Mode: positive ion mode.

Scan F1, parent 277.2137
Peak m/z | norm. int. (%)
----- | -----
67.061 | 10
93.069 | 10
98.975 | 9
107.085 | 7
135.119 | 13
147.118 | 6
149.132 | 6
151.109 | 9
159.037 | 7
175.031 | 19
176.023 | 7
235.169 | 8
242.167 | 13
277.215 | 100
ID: Losses from the precursor: C3H6 to 235.169. Tentative composition C18H29O2+. The call may need more than this one scan. Retention time: 572 s.

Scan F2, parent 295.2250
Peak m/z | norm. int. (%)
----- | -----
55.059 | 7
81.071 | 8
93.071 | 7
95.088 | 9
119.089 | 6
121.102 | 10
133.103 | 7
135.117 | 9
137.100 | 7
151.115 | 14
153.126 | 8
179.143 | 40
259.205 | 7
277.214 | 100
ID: Losses from the precursor: H2O to 277.214. Tentative composition C18H31O3+. This scan alone may not settle the call. Retention time: 572 s.

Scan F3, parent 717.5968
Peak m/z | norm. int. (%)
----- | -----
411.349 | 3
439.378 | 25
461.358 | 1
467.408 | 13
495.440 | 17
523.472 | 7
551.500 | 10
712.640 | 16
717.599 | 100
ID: Tentative composition C43H82NaO6+. Retention time: 573 s.

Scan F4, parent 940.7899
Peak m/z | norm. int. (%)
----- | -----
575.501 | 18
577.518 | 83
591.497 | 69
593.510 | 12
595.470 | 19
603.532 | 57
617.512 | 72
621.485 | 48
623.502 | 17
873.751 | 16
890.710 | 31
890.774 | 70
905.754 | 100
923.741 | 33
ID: Losses from the precursor: H2O + NH3 to 905.754. Tentative composition C59H106NO7+. This scan alone may not settle the call. Retention time: 574 s.

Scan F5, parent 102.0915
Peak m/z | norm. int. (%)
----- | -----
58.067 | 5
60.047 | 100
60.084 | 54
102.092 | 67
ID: Tentative composition C5H12NO+. Retention time: 575 s.

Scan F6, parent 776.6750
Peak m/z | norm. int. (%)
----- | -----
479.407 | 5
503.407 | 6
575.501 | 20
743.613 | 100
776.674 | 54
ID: Tentative composition C48H90NO6+. Some main peaks are unassigned, so the spectrum may be mixed. Retention time: 575 s.

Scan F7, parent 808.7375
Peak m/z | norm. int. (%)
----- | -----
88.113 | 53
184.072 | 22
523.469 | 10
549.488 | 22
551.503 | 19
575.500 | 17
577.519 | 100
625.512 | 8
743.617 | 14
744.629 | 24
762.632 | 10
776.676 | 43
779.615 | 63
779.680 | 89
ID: Tentative composition C50H98NO6+. This scan alone may not settle the call. Retention time: 576 s.

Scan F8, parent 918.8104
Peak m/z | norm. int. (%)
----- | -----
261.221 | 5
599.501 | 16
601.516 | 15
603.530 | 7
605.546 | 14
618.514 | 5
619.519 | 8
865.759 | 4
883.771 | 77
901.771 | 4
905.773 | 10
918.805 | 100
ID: No confident formula. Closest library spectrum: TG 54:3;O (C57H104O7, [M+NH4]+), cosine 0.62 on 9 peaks; too weak to name it. Retention time: 577 s.

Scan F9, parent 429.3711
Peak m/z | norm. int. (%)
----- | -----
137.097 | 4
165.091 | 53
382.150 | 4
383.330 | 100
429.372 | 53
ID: Losses from the precursor: C2H6O to 383.330. Tentative composition C29H49O2+. This scan alone may not settle the call. Retention time: 580 s.

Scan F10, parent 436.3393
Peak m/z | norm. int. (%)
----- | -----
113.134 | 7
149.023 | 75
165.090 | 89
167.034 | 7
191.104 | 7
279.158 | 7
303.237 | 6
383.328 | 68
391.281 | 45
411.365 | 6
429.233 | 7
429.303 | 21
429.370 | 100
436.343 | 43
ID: Losses from the precursor: C2H7N to 391.281. The ion is C26H46NO4+. This scan alone may not settle the call. Retention time: 580 s.

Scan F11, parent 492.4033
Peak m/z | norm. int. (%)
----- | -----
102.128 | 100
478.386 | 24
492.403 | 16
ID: Tentative composition C30H54NO4+. This scan alone may not settle the call. Retention time: 580 s.

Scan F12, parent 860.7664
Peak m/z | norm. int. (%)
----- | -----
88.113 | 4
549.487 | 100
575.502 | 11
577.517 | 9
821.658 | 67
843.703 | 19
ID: C54H102NO6+; most likely C54H98O6 as [M+NH4]+. No structure assigned. Likely class: Glycerolipids. This scan alone may not settle the call. Retention time: 584 s.

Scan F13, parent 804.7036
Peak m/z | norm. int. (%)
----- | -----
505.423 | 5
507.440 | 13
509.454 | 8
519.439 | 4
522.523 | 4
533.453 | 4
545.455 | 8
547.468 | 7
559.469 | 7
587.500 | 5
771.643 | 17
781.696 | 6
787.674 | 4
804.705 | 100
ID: Tentative composition C50H94NO6+. Retention time: 591 s.

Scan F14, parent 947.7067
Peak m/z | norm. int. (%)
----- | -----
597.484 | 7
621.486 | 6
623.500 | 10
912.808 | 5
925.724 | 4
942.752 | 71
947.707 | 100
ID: Tentative composition C61H96NaO6+. Retention time: 592 s.

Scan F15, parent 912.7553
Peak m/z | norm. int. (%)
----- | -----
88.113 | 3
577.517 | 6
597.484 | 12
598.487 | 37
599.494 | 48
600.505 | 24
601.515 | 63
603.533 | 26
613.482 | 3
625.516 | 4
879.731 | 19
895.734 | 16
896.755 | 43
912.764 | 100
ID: Losses from the precursor: NH3 to 895.734. Small ions: 88.113 C5H14N+. No confident formula. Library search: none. Retention time: 594 s.

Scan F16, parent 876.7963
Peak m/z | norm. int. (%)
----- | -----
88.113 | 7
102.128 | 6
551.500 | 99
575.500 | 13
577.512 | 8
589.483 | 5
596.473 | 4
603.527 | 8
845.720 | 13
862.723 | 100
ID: Small ions: 102.128 C6H16N+, 88.113 C5H14N+. No confident formula. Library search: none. Retention time: 599 s.

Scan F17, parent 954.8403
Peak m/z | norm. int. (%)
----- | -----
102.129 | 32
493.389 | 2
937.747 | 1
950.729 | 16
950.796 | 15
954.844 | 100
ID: Tentative composition C61H112NO6+. This scan alone may not settle the call. Retention time: 605 s.

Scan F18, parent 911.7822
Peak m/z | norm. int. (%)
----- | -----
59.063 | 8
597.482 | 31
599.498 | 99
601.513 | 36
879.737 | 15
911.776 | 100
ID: Tentative composition C57H103N2O6+. This ion alone may not settle the call. Retention time: 606 s.

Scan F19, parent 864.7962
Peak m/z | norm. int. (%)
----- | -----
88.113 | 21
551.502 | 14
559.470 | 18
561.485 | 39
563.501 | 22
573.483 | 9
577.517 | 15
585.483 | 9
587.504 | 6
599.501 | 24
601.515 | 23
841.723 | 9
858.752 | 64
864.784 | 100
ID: Tentative composition C54H106NO6+. The call may need more than this one scan. Retention time: 611 s.

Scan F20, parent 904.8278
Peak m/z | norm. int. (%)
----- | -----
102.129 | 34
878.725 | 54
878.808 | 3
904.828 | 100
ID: The ion is C57H110NO6+. This scan alone may not settle the call. Retention time: 612 s.

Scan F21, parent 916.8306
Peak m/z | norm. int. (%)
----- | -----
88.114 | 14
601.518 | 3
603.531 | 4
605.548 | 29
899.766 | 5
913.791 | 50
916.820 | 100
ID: Tentative composition C58H110NO6+. Retention time: 617 s.

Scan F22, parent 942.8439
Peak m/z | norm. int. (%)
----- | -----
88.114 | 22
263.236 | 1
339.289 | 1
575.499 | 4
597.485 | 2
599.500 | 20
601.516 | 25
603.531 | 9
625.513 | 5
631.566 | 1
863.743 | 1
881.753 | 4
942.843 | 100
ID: Tentative composition C60H112NO6+. This scan alone may not settle the call. Retention time: 620 s.

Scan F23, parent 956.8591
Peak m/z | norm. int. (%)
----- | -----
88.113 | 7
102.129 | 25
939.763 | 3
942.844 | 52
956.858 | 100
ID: Tentative composition C61H114NO6+. This scan alone may not settle the call. Retention time: 620 s.

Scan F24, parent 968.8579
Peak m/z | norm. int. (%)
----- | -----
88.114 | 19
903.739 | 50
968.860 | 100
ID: Tentative composition C62H114NO6+. Retention time: 622 s.

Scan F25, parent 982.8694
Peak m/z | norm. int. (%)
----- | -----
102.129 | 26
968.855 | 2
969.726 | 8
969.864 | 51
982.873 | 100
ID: Tentative composition C63H114NO6+. The selected precursor is its M+2 isotope peak. Retention time: 623 s.

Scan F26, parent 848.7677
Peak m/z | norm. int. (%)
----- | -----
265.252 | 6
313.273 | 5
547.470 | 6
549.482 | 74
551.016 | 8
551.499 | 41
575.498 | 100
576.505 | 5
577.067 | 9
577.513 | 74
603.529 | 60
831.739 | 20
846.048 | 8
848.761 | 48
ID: The ion is C53H102NO6+. This scan alone may not settle the call. Retention time: 623 s.

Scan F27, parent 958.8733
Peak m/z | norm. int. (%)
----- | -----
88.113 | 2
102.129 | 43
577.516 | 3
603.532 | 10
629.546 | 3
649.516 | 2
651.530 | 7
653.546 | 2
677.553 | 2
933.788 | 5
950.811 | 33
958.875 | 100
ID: Tentative composition C61H116NO6+. Retention time: 630 s.

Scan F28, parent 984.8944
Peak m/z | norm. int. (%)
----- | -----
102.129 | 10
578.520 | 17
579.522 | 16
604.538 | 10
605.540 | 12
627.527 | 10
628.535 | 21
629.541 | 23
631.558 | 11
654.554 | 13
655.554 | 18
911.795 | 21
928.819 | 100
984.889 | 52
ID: The ion is C63H118NO6+. Retention time: 635 s.

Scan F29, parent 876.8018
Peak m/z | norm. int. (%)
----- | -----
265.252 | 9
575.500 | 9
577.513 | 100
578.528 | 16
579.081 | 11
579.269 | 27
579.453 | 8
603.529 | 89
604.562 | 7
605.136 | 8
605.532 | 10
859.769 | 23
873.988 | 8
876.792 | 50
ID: The ion is C55H106NO6+. This scan alone may not settle the call. Retention time: 636 s.

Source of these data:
This injection: run type: pooled QC
Dataset: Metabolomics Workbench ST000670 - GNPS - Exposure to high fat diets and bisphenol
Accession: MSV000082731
